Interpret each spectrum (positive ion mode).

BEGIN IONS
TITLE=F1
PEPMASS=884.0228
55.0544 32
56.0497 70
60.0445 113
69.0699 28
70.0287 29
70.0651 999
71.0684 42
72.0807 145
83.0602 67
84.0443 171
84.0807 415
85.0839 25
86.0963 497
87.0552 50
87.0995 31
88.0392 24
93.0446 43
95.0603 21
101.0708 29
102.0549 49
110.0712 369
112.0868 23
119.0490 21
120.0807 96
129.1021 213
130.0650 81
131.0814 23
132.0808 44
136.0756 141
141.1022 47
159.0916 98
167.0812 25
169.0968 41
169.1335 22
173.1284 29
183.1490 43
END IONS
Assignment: Fragments with one fitting formula: 159.0916 C10H11N2+, 136.0756 C8H10NO+, 130.0650 C9H8N+, 129.1021 C6H13N2O+, 120.0807 C8H10N+, 110.0712 C5H8N3+, 86.0963 C5H12N+, 84.0807 C5H10N+, 84.0443 C4H6NO+, 83.0602 C4H7N2+, 72.0807 C4H10N+, 70.0651 C4H8N+, 60.0445 C2H6NO+, 56.0497 C3H6N+. Possible markers: 110.0712 (histidine immonium), 86.0963 (leucine or isoleucine immonium), 84.0807 (lysine or pipecolate immonium). No confident formula. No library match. RT 4.8 min.

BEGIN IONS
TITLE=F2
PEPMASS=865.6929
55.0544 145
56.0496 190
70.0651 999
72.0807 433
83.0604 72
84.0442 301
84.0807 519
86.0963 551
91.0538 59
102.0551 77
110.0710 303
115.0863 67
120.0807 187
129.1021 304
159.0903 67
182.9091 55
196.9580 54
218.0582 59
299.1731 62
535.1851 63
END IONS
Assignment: Fragments with one fitting formula: 129.1021 C6H13N2O+, 120.0807 C8H10N+, 115.0863 C5H11N2O+, 110.0710 C5H8N3+, 102.0551 C4H8NO2+, 91.0538 C7H7+, 86.0963 C5H12N+, 84.0807 C5H10N+, 84.0442 C4H6NO+, 83.0604 C4H7N2+, 72.0807 C4H10N+, 70.0651 C4H8N+, 56.0496 C3H6N+, 55.0544 C4H7+. Possible markers: 120.0807 (phenylalanine immonium), 110.0710 (histidine immonium), 86.0963 (leucine or isoleucine immonium). No confident formula. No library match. RT 4.8 min.

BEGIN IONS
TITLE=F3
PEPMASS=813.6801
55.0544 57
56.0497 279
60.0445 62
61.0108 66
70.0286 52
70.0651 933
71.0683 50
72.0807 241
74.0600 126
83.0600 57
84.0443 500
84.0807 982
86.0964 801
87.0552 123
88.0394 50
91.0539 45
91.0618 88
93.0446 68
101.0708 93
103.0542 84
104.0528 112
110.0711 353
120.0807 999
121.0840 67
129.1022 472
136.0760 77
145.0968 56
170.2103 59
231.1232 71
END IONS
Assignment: Fragments with one fitting formula: 145.0968 C6H13N2O2+, 136.0760 C8H10NO+, 129.1022 C6H13N2O+, 120.0807 C8H10N+, 110.0711 C5H8N3+, 103.0542 C8H7+, 101.0708 C4H9N2O+, 93.0446 C5H5N2+, 88.0394 C3H6NO2+, 87.0552 C3H7N2O+, 86.0964 C5H12N+, 84.0807 C5H10N+, 84.0443 C4H6NO+, 83.0600 C4H7N2+, 74.0600 C3H8NO+, 72.0807 C4H10N+, 70.0651 C4H8N+, 70.0286 C3H4NO+, 60.0445 C2H6NO+, 56.0497 C3H6N+, 55.0544 C4H7+. Possible markers: 120.0807 (phenylalanine immonium), 110.0711 (histidine immonium), 86.0964 (leucine or isoleucine immonium). No confident formula. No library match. RT 4.7 min.

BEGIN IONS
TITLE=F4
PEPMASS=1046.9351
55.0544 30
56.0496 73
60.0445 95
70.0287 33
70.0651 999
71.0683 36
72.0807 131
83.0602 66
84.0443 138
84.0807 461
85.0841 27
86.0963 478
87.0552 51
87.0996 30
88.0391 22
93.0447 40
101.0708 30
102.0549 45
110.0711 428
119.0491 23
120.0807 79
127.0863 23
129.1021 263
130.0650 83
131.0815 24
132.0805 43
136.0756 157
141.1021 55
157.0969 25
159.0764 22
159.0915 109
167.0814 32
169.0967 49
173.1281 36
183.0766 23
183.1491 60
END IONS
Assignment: Fragments with one fitting formula: 159.0915 C10H11N2+, 141.1021 C7H13N2O+, 136.0756 C8H10NO+, 130.0650 C9H8N+, 129.1021 C6H13N2O+, 120.0807 C8H10N+, 110.0711 C5H8N3+, 87.0552 C3H7N2O+, 86.0963 C5H12N+, 84.0807 C5H10N+, 84.0443 C4H6NO+, 83.0602 C4H7N2+, 72.0807 C4H10N+, 70.0651 C4H8N+, 60.0445 C2H6NO+, 56.0496 C3H6N+. Possible markers: 136.0756 (tyrosine immonium), 110.0711 (histidine immonium), 86.0963 (leucine or isoleucine immonium). No confident formula. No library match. RT 4.8 min.

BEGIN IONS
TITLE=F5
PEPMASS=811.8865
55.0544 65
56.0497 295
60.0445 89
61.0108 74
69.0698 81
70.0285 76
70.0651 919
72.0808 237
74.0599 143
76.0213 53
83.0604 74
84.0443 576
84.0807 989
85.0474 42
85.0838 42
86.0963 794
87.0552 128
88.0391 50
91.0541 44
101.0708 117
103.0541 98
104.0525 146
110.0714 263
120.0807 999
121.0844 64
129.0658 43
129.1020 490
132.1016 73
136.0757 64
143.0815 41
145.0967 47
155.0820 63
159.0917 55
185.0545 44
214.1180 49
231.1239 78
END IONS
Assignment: Fragments with one fitting formula: 159.0917 C10H11N2+, 136.0757 C8H10NO+, 132.1016 C6H14NO2+, 129.1020 C6H13N2O+, 120.0807 C8H10N+, 110.0714 C5H8N3+, 103.0541 C8H7+, 101.0708 C4H9N2O+, 88.0391 C3H6NO2+, 87.0552 C3H7N2O+, 86.0963 C5H12N+, 84.0807 C5H10N+, 84.0443 C4H6NO+, 83.0604 C4H7N2+, 74.0599 C3H8NO+, 72.0808 C4H10N+, 70.0651 C4H8N+, 70.0285 C3H4NO+, 69.0698 C5H9+, 60.0445 C2H6NO+, 56.0497 C3H6N+, 55.0544 C4H7+. Possible markers: 120.0807 (phenylalanine immonium), 110.0714 (histidine immonium), 86.0963 (leucine or isoleucine immonium). No confident formula. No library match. RT 4.6 min.

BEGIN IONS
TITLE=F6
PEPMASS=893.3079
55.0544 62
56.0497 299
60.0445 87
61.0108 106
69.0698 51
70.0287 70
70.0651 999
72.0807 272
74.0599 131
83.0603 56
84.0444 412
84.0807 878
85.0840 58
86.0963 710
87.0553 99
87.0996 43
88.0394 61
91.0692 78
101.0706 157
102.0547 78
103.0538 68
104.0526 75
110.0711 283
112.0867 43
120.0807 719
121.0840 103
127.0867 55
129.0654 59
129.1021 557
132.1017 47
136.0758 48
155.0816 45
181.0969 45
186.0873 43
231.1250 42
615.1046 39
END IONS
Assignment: Fragments with one fitting formula: 129.1021 C6H13N2O+, 129.0654 C5H9N2O2+, 127.0867 C6H11N2O+, 120.0807 C8H10N+, 110.0711 C5H8N3+, 103.0538 C8H7+, 102.0547 C4H8NO2+, 101.0706 C4H9N2O+, 88.0394 C3H6NO2+, 87.0553 C3H7N2O+, 86.0963 C5H12N+, 84.0807 C5H10N+, 84.0444 C4H6NO+, 83.0603 C4H7N2+, 74.0599 C3H8NO+, 72.0807 C4H10N+, 70.0651 C4H8N+, 70.0287 C3H4NO+, 69.0698 C5H9+, 60.0445 C2H6NO+, 56.0497 C3H6N+, 55.0544 C4H7+. Possible markers: 120.0807 (phenylalanine immonium), 110.0711 (histidine immonium), 86.0963 (leucine or isoleucine immonium). No confident formula. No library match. RT 4.6 min.

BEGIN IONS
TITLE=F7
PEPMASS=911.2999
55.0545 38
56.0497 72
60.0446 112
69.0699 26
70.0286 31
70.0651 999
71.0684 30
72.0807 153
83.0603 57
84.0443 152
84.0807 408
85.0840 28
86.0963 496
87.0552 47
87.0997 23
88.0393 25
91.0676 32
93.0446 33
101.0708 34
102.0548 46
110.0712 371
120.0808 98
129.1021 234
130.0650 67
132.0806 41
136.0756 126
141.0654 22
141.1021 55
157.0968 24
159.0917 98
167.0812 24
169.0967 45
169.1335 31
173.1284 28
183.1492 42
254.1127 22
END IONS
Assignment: Fragments with one fitting formula: 159.0917 C10H11N2+, 141.1021 C7H13N2O+, 136.0756 C8H10NO+, 130.0650 C9H8N+, 129.1021 C6H13N2O+, 120.0808 C8H10N+, 110.0712 C5H8N3+, 86.0963 C5H12N+, 84.0807 C5H10N+, 84.0443 C4H6NO+, 83.0603 C4H7N2+, 72.0807 C4H10N+, 70.0651 C4H8N+, 60.0446 C2H6NO+, 56.0497 C3H6N+. Possible markers: 110.0712 (histidine immonium), 86.0963 (leucine or isoleucine immonium), 84.0807 (lysine or pipecolate immonium). No confident formula. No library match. RT 4.8 min.

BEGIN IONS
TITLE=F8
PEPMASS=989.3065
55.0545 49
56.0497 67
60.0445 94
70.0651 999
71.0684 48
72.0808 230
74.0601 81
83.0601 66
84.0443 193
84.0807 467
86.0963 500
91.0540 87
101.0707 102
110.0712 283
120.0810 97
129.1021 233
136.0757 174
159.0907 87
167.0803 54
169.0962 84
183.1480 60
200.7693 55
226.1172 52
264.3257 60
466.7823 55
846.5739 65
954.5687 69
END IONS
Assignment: Fragments with one fitting formula: 136.0757 C8H10NO+, 129.1021 C6H13N2O+, 120.0810 C8H10N+, 110.0712 C5H8N3+, 101.0707 C4H9N2O+, 91.0540 C7H7+, 86.0963 C5H12N+, 84.0807 C5H10N+, 84.0443 C4H6NO+, 83.0601 C4H7N2+, 74.0601 C3H8NO+, 72.0808 C4H10N+, 70.0651 C4H8N+, 60.0445 C2H6NO+, 56.0497 C3H6N+. Possible markers: 136.0757 (tyrosine immonium), 110.0712 (histidine immonium), 86.0963 (leucine or isoleucine immonium). No confident formula. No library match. RT 4.8 min.

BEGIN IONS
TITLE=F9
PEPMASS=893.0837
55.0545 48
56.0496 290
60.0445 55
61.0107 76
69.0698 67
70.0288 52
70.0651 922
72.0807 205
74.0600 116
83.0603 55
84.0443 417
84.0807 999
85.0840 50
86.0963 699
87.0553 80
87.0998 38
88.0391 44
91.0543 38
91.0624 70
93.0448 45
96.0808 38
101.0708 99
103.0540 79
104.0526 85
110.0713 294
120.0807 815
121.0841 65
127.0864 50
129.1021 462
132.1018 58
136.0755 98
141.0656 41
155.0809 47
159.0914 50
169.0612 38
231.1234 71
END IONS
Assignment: Fragments with one fitting formula: 159.0914 C10H11N2+, 136.0755 C8H10NO+, 132.1018 C6H14NO2+, 129.1021 C6H13N2O+, 127.0864 C6H11N2O+, 120.0807 C8H10N+, 110.0713 C5H8N3+, 103.0540 C8H7+, 101.0708 C4H9N2O+, 87.0553 C3H7N2O+, 86.0963 C5H12N+, 84.0807 C5H10N+, 84.0443 C4H6NO+, 83.0603 C4H7N2+, 74.0600 C3H8NO+, 72.0807 C4H10N+, 70.0651 C4H8N+, 70.0288 C3H4NO+, 69.0698 C5H9+, 60.0445 C2H6NO+, 56.0496 C3H6N+. Possible markers: 120.0807 (phenylalanine immonium), 110.0713 (histidine immonium), 86.0963 (leucine or isoleucine immonium). No confident formula. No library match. RT 4.6 min.

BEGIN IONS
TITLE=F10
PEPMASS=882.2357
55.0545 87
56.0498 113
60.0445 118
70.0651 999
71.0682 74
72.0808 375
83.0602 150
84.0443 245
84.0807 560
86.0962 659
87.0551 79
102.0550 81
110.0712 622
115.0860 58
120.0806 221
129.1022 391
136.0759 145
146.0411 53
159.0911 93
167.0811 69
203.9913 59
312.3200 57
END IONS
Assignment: Fragments with one fitting formula: 167.0811 C8H11N2O2+, 159.0911 C10H11N2+, 136.0759 C8H10NO+, 129.1022 C6H13N2O+, 120.0806 C8H10N+, 115.0860 C5H11N2O+, 110.0712 C5H8N3+, 102.0550 C4H8NO2+, 87.0551 C3H7N2O+, 86.0962 C5H12N+, 84.0807 C5H10N+, 84.0443 C4H6NO+, 83.0602 C4H7N2+, 72.0808 C4H10N+, 70.0651 C4H8N+, 60.0445 C2H6NO+, 56.0498 C3H6N+, 55.0545 C4H7+. Possible markers: 120.0806 (phenylalanine immonium), 110.0712 (histidine immonium), 86.0962 (leucine or isoleucine immonium). No confident formula. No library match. RT 4.9 min.

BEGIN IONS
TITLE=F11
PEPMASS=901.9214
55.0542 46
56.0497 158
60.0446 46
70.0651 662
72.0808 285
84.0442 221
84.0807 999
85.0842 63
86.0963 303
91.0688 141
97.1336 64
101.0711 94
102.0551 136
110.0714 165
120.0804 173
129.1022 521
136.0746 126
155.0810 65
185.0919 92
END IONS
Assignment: Fragments with one fitting formula: 155.0810 C7H11N2O2+, 129.1022 C6H13N2O+, 120.0804 C8H10N+, 110.0714 C5H8N3+, 102.0551 C4H8NO2+, 101.0711 C4H9N2O+, 86.0963 C5H12N+, 84.0807 C5H10N+, 84.0442 C4H6NO+, 72.0808 C4H10N+, 70.0651 C4H8N+, 56.0497 C3H6N+. Possible markers: 120.0804 (phenylalanine immonium), 110.0714 (histidine immonium), 86.0963 (leucine or isoleucine immonium). No confident formula. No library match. RT 4.4 min.

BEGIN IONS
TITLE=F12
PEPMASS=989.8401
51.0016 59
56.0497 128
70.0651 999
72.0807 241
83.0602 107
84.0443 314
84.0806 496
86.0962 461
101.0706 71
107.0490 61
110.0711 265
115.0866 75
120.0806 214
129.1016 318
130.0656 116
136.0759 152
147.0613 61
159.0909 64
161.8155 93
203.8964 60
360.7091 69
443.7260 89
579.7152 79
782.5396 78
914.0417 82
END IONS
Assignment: Fragments with one fitting formula: 159.0909 C10H11N2+, 136.0759 C8H10NO+, 120.0806 C8H10N+, 115.0866 C5H11N2O+, 110.0711 C5H8N3+, 107.0490 C7H7O+, 101.0706 C4H9N2O+, 86.0962 C5H12N+, 84.0806 C5H10N+, 84.0443 C4H6NO+, 83.0602 C4H7N2+, 72.0807 C4H10N+, 70.0651 C4H8N+, 56.0497 C3H6N+. Possible markers: 136.0759 (tyrosine immonium), 120.0806 (phenylalanine immonium), 110.0711 (histidine immonium). No confident formula. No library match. RT 4.8 min.

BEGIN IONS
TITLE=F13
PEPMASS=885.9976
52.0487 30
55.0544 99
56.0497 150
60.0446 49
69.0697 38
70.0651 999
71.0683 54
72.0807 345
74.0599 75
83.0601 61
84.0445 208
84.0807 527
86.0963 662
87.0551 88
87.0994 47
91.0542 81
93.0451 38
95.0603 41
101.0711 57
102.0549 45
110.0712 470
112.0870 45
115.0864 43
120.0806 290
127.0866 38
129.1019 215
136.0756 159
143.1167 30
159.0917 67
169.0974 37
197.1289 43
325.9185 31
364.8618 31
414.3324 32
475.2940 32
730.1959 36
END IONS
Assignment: Fragments with one fitting formula: 159.0917 C10H11N2+, 136.0756 C8H10NO+, 129.1019 C6H13N2O+, 120.0806 C8H10N+, 110.0712 C5H8N3+, 101.0711 C4H9N2O+, 91.0542 C7H7+, 87.0551 C3H7N2O+, 86.0963 C5H12N+, 84.0807 C5H10N+, 84.0445 C4H6NO+, 83.0601 C4H7N2+, 74.0599 C3H8NO+, 72.0807 C4H10N+, 70.0651 C4H8N+, 56.0497 C3H6N+, 55.0544 C4H7+. Possible markers: 136.0756 (tyrosine immonium), 120.0806 (phenylalanine immonium), 110.0712 (histidine immonium). No confident formula. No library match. RT 4.9 min.

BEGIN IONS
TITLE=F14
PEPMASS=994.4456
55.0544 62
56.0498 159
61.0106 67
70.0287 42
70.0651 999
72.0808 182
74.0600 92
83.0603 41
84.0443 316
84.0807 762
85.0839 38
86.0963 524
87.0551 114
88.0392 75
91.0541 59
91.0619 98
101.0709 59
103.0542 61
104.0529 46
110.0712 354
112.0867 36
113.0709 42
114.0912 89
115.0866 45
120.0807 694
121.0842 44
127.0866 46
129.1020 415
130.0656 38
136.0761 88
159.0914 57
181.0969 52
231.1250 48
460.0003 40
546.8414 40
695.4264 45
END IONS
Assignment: Fragments with one fitting formula: 159.0914 C10H11N2+, 136.0761 C8H10NO+, 129.1020 C6H13N2O+, 120.0807 C8H10N+, 114.0912 C6H12NO+, 110.0712 C5H8N3+, 103.0542 C8H7+, 101.0709 C4H9N2O+, 91.0541 C7H7+, 88.0392 C3H6NO2+, 87.0551 C3H7N2O+, 86.0963 C5H12N+, 84.0807 C5H10N+, 84.0443 C4H6NO+, 74.0600 C3H8NO+, 72.0808 C4H10N+, 70.0651 C4H8N+, 56.0498 C3H6N+, 55.0544 C4H7+. Possible markers: 120.0807 (phenylalanine immonium), 110.0712 (histidine immonium), 86.0963 (leucine or isoleucine immonium). No confident formula. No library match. RT 4.7 min.

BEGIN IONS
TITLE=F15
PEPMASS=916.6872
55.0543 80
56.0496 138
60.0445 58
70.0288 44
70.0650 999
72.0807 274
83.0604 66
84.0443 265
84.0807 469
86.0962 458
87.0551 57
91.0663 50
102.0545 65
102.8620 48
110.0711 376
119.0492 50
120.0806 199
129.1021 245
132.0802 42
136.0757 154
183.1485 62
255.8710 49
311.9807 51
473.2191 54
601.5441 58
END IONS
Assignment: Fragments with one fitting formula: 136.0757 C8H10NO+, 129.1021 C6H13N2O+, 120.0806 C8H10N+, 110.0711 C5H8N3+, 102.0545 C4H8NO2+, 87.0551 C3H7N2O+, 86.0962 C5H12N+, 84.0807 C5H10N+, 84.0443 C4H6NO+, 83.0604 C4H7N2+, 72.0807 C4H10N+, 70.0650 C4H8N+, 60.0445 C2H6NO+, 56.0496 C3H6N+, 55.0543 C4H7+. Possible markers: 136.0757 (tyrosine immonium), 120.0806 (phenylalanine immonium), 110.0711 (histidine immonium). No confident formula. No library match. RT 4.8 min.

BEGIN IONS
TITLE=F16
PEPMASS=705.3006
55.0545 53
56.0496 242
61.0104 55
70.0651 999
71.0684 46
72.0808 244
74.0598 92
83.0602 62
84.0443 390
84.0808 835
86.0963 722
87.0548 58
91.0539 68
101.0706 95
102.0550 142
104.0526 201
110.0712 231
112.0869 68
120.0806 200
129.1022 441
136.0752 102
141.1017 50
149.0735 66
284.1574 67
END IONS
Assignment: Fragments with one fitting formula: 141.1017 C7H13N2O+, 136.0752 C8H10NO+, 129.1022 C6H13N2O+, 120.0806 C8H10N+, 112.0869 C5H10N3+, 110.0712 C5H8N3+, 102.0550 C4H8NO2+, 101.0706 C4H9N2O+, 91.0539 C7H7+, 87.0548 C3H7N2O+, 86.0963 C5H12N+, 84.0808 C5H10N+, 84.0443 C4H6NO+, 83.0602 C4H7N2+, 74.0598 C3H8NO+, 72.0808 C4H10N+, 70.0651 C4H8N+, 56.0496 C3H6N+, 55.0545 C4H7+. Possible markers: 120.0806 (phenylalanine immonium), 110.0712 (histidine immonium), 86.0963 (leucine or isoleucine immonium). No confident formula. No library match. RT 4.6 min.

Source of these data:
Organism or sample type: Mus musculus
Acquired on: Q Exactive
Sample: extract: 70% methanol; genotype: wild type; material: feces
Study: BAAT knockout mouse metabolome
